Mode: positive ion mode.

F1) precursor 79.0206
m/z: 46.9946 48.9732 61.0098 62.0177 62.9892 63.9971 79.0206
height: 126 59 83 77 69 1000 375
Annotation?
[M+H]+ of C2H6OS, probably Dimethyl sulfoxide, C[S+](C)[O-]. Confidence 0.78. RT = 292 s.
Ranked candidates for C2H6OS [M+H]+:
  Dimethyl sulfoxide, C[S+](C)[O-]: 78%
  something else: 22%
Annotated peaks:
  79.0206 C2H7OS+ precursor
  62.9892 CH3OS+ (loss of CH4)
  61.0098 C2H5S+ (loss of H2O)
  46.9946 CH3S+ (loss of CH4O)

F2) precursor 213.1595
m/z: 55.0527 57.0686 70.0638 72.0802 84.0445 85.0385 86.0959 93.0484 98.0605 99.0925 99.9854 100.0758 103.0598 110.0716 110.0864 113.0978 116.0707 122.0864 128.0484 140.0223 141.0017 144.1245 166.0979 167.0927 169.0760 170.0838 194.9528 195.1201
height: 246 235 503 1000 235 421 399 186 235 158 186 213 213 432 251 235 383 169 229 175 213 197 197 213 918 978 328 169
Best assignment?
Tentative composition C11H21N2O2+. RT = 296 s

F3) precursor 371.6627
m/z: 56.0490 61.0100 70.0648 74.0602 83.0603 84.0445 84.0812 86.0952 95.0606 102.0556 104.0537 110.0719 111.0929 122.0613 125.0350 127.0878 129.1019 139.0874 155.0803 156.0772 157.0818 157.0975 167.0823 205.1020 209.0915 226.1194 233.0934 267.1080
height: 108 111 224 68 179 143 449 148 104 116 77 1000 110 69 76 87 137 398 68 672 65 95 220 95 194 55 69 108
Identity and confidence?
By mass alone: 157.0975 C7H13N2O2+, 139.0874 C7H11N2O+, 125.0350 C5H5N2O2+, 102.0556 C4H8NO2+, 95.0606 C5H7N2+, 84.0812 C5H10N+, 84.0445 C4H6NO+, 83.0603 C4H7N2+, 74.0602 C3H8NO+, 70.0648 C4H8N+, 56.0490 C3H6N+. Possible markers: 84.0812 (lysine or pipecolate immonium), 70.0648 (proline immonium). No formula scored well. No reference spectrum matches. RT = 297 s

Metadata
Source: Pseudomonas aeruginosa
Mass spectrometer: timsTOF Pro
Extract: methanol
Method: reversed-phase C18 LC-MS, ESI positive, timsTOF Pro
Time: grown to OD600 about 2
Strain: isolate F2224
Medium: LB medium
Material: bacterial cell pellet
Project: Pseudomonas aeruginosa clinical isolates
Keywords: Pseudomonas aeruginosa
